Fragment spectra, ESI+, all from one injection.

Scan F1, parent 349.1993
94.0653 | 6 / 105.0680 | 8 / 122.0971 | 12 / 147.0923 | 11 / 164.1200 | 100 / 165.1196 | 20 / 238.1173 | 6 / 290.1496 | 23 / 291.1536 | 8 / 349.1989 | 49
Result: By mass alone: 122.0971 C8H12N+, 94.0653 C6H8N+. Observed at 0.6 min.

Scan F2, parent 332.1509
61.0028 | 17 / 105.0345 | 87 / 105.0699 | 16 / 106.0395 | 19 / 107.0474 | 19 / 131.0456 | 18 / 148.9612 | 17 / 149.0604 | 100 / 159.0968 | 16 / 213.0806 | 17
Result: Ion formula probably C18H22NO5+. This scan alone may not settle the call. Observed at 3.4 min.

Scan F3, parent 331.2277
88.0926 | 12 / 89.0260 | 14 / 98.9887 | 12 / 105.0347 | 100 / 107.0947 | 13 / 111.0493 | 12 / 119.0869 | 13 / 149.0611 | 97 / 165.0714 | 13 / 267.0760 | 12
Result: No confident match or formula. Observed at 5.2 min.

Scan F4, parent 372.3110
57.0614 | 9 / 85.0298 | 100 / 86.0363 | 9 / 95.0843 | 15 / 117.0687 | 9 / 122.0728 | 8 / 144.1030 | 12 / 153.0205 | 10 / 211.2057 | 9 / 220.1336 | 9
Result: The ion is C21H42NO4+. Observed at 5.8 min.

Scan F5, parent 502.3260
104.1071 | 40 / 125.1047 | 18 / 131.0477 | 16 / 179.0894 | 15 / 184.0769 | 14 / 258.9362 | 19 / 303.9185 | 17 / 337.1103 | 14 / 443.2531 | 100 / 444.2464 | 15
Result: Ion formula probably C24H50NNaO6P+. Observed at 6.3 min.

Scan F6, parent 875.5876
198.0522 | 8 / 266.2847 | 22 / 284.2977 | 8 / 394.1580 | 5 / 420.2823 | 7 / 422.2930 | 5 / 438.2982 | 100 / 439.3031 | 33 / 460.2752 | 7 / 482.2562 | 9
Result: Ion formula probably C42H89N2O12P2+. This ion alone may not settle the call. (p = 0.74). Observed at 6.4 min.
Assigned peaks: 266.2847 C18H36N+ | 198.0522 C5H13NO5P+

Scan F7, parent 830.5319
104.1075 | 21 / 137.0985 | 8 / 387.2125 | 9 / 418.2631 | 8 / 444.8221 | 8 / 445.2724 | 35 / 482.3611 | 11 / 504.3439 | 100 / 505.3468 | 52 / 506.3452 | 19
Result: By mass alone: 104.1075 C5H14NO+. Observed at 6.6 min.

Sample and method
Study organism: Porites
Instrument: maXis
Method: maXis QTOF
Dataset: Coral Interface Metabolomics
Repository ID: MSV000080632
